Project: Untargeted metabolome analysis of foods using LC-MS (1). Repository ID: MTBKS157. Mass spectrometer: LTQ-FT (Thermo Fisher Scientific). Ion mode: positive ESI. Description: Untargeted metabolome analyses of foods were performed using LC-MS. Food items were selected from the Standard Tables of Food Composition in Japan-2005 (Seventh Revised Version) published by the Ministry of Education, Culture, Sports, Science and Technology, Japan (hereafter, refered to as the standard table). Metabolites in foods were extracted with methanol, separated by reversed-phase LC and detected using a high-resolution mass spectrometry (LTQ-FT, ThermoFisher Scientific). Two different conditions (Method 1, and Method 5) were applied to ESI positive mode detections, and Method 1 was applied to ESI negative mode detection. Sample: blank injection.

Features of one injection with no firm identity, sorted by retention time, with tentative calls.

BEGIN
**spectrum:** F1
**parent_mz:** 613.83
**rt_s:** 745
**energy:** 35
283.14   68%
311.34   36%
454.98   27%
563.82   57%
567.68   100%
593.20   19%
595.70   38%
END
Reads as inorganic or metal-containing ion. (p = 0.65) The spectrum may be mixed.

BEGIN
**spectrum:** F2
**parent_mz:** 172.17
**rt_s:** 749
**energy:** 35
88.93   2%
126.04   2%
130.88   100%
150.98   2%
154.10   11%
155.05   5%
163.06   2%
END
Best ion formula, uncertain: C10H22NO+.

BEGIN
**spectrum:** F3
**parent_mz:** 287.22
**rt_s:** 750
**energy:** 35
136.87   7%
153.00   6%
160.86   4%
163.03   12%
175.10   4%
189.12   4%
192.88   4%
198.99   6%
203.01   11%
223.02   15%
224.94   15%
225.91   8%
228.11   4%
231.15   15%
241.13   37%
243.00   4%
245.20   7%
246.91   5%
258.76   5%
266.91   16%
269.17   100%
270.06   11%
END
Best ion formula, uncertain: C16H31O4+. This scan alone may not settle the call.

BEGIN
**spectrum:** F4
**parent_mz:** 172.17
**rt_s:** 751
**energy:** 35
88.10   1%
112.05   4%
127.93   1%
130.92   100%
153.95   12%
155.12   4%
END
Best ion formula, uncertain: C10H22NO+. The spectrum may be mixed.

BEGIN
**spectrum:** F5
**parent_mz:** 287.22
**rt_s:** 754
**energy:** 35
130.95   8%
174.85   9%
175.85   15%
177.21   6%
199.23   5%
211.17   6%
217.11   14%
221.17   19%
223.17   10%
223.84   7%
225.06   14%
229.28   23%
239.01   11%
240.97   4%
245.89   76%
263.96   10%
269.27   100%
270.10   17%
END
Best ion formula, uncertain: C16H31O4+. This scan alone may not settle the call.

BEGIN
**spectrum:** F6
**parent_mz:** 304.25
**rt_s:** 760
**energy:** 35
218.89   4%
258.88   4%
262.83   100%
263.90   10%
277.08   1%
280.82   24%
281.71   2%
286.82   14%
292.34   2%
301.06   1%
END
Best ion formula, uncertain: C16H34NO4+. Another ion of the same compound would help confirm this.

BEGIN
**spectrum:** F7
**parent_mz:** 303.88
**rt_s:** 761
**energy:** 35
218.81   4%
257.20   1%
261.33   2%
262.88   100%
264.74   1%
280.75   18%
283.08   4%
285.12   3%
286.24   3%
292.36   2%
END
Reads as inorganic or metal-containing ion. (p = 0.65)

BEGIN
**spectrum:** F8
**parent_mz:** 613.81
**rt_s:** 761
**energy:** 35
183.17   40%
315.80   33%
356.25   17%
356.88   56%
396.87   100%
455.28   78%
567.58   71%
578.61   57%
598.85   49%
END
Reads as inorganic or metal-containing ion. (p = 0.65) The spectrum may be mixed.

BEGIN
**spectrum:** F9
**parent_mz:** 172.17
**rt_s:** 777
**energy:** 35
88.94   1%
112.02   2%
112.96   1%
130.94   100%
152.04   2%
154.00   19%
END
Best ion formula, uncertain: C10H22NO+. The spectrum may be mixed.

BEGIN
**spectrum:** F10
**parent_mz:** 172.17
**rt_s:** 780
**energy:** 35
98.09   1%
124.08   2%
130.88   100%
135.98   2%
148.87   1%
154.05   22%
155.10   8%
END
Best ion formula, uncertain: C10H22NO+. The spectrum may be mixed.

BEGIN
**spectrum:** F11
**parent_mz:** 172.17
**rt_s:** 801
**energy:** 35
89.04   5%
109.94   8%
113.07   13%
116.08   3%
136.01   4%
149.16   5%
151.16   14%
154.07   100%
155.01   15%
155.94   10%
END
Best ion formula, uncertain: C10H22NO+.

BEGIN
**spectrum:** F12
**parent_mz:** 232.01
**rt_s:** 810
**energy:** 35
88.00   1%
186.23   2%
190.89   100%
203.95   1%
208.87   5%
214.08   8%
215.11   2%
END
Reads as inorganic or metal-containing ion. (p = 0.65)

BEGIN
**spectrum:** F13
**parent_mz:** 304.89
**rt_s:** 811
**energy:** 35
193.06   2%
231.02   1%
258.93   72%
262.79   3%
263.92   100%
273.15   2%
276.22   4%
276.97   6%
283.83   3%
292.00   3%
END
Reads as inorganic or metal-containing ion. (p = 0.65) The spectrum may be mixed.

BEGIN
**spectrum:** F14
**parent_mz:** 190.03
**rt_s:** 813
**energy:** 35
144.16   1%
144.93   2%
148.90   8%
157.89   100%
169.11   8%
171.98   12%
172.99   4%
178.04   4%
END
Reads as inorganic or metal-containing ion. (p = 0.65)

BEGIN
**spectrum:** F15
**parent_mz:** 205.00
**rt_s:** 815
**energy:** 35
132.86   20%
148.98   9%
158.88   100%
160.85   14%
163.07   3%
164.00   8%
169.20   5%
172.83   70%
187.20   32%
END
Reads as inorganic or metal-containing ion. (p = 0.65)
